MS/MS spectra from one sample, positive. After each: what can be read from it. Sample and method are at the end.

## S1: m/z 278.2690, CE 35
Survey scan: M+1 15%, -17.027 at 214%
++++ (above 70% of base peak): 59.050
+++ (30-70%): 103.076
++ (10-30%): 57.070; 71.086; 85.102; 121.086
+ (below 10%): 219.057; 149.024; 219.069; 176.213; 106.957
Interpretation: Tentatively 1-[2-(2-methoxyethoxy)ethoxy]decane, CCCCCCCCCCOCCOCCOC or a related isomer (C15H32O3, [M+NH4]+). Likely class: Organooxygen compounds. Retention time: 20.0 min.
Possible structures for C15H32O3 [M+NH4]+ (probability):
- 1-[2-(2-methoxyethoxy)ethoxy]decane, CCCCCCCCCCOCCOCCOC (52%)
- 2-(1-decoxypropan-2-yloxy)ethanol, CCCCCCCCCCOCC(C)OCCO (4%)
- none of these (44%)

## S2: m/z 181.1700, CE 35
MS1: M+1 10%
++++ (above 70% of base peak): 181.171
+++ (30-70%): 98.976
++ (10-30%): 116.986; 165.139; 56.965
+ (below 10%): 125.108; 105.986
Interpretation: Precursor loses C4H8 to 125.108. Composition C11H21N2+; not identified further. Another ion of the same compound would help confirm this. Retention time: 20.0 min.

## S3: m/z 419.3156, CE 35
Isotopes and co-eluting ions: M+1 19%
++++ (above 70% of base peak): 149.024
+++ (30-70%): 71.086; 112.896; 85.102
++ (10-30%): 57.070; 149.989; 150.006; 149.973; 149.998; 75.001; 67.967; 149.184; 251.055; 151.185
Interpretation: Tentatively Diisononyl phthalate, CC(C)CCCCCCOC(=O)c1ccccc1C(=O)OCCCCCCC(C)C or a related isomer (C26H42O4, [M+H]+). Likely class: Benzene and substituted derivatives. This scan alone may not settle the call. Retention time: 20.0 min.
Possible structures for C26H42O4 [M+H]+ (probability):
- Diisononyl phthalate, CC(C)CCCCCCOC(=O)c1ccccc1C(=O)OCCCCCCC(C)C (54%)
- Bis(3,5,5-trimethylhexyl) phthalate, CC(CCOC(=O)c1ccccc1C(=O)OCCC(C)CC(C)(C)C)CC(C)(C)C (5%)
- bis(2,4-dimethylheptyl) benzene-1,2-dicarboxylate, CCCC(C)CC(C)COC(=O)c1ccccc1C(=O)OCC(C)CC(C)CCC (3%)
- none of these (38%)

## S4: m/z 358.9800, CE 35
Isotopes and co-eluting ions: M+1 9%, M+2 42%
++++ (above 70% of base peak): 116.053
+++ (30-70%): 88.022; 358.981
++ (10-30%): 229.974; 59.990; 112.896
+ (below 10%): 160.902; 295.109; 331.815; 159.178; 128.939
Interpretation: Reads as aluminium adduct ion (AlC15H8O7S+). Retention time: 20.0 min.

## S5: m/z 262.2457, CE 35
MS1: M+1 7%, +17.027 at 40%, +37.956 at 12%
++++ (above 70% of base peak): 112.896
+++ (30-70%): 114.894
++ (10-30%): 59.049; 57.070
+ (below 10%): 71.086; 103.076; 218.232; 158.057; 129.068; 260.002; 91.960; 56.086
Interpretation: Composition C15H33O3+; not identified further. The selected precursor is its M+1 isotope peak. Retention time: 19.9 min.

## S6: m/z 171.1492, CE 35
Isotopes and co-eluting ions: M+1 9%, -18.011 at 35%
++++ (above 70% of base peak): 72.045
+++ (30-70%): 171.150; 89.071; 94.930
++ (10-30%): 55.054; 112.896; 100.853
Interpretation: Tentatively 3-Cyclohexyl-1,1-dimethylurea, CN(C)C(=O)NC1CCCCC1 (C9H18N2O, [M+H]+). Retention time: 20.0 min.
Possible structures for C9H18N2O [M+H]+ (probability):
- 3-Cyclohexyl-1,1-dimethylurea, CN(C)C(=O)NC1CCCCC1 (60%)
- N,N,4,4,6-pentamethyl-5,6-dihydro-1,3-oxazin-2-amine, CC1CC(C)(C)N=C(N(C)C)O1 (5%)
- none of these (35%)

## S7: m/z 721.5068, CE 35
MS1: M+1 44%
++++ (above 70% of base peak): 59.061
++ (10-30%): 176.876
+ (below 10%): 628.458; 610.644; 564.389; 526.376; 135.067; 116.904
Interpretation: Ion formula probably C44H70N2O4P+. Another ion of the same compound would help confirm this. Retention time: 20.0 min.

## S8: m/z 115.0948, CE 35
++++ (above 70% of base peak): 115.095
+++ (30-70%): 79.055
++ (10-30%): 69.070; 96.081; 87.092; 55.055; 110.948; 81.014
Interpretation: Tentatively Caprolactam, OC1=NCCCCC1 (C6H11NO, [M+H]+). The selected precursor is its M+1 isotope peak. The spectrum may be mixed. Retention time: 20.0 min.

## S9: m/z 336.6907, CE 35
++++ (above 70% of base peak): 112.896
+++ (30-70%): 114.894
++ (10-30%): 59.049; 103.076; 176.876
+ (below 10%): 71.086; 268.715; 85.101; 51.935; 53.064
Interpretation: Likely inorganic or metal-containing ion. Retention time: 20.0 min.

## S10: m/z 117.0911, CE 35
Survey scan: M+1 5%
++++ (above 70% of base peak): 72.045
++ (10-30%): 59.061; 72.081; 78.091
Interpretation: Likely formula C6H12O2 ([M+H]+, ion C6H13O2+). Some main peaks are unassigned, so the spectrum may be mixed. Retention time: 20.0 min.

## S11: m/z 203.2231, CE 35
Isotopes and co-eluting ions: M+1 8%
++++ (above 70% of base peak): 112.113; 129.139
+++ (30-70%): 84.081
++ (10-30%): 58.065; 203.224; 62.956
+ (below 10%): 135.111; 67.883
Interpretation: Best structure, with high confidence: Spermine, NCCCNCCCCNCCCN (C10H26N4, [M+H]+). Likely class: Organonitrogen compounds. Retention time: 20.0 min.
Possible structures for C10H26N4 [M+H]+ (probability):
- Spermine, NCCCNCCCCNCCCN (91%)
- none of these (9%)

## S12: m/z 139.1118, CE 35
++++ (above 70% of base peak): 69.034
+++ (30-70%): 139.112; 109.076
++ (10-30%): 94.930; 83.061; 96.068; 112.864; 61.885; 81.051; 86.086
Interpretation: Likely formula C9H14O ([M+H]+, ion C9H15O+). The spectrum may be mixed. Retention time: 20.0 min.

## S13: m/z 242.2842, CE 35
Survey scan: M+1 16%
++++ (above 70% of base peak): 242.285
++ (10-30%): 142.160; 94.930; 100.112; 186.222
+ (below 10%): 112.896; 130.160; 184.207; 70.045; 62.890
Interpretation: Precursor loses C4H8 to 186.222. Likely Tetrabutylammonium, CCCC[N+](CCCC)(CCCC)CCCC (C16H36N, [M]+). Likely class: Organonitrogen compounds. Retention time: 20.0 min.
Possible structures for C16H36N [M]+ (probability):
- Tetrabutylammonium, CCCC[N+](CCCC)(CCCC)CCCC (88%)
- none of these (12%)

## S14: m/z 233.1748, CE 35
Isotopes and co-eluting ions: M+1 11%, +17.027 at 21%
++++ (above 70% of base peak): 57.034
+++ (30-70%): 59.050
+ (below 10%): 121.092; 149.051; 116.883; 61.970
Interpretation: Ion formula probably C12H25O4+. Retention time: 20.0 min.
Possible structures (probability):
- 3-[3-(3-prop-2-enoxypropoxy)propoxy]propan-1-ol, C=CCOCCCOCCCOCCCO as [M+H]+ (6%)
- Tetrapropylene glycol, CC(O)COC(C)COC(C)COC(C)CO as [M+H-H2O]+ (6%)
- CC=COC(C)COCC(C)OCC(C)O as [M+H]+ (in silico) (3%)
- none of these (85%)

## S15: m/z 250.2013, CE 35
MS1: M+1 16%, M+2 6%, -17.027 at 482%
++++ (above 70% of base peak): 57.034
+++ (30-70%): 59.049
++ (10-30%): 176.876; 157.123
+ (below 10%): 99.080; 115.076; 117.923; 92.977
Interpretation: Ion formula probably C12H28NO4+. Retention time: 20.0 min.
Possible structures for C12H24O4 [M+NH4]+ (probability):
- C=CCOCC(C)OCC(C)OCC(C)O (31%)
- 2-[2-(2-prop-2-enoxypropoxy)propoxy]propan-1-ol, C=CCOC(C)COC(C)COC(C)CO (5%)
- none of these (64%)

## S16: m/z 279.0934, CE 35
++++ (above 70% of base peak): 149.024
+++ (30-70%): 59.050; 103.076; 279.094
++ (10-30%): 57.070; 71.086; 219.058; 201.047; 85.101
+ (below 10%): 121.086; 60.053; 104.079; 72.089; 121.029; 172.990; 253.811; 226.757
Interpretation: Ion formula probably C18H16OP+. The spectrum may be mixed. Retention time: 20.0 min.

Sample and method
Source: Vibrio cholerae
Acquired on: Thermo Fusion Orbitrap
Strain: N16961 background
Material: bacterial cells
Method: hilic pos
Sample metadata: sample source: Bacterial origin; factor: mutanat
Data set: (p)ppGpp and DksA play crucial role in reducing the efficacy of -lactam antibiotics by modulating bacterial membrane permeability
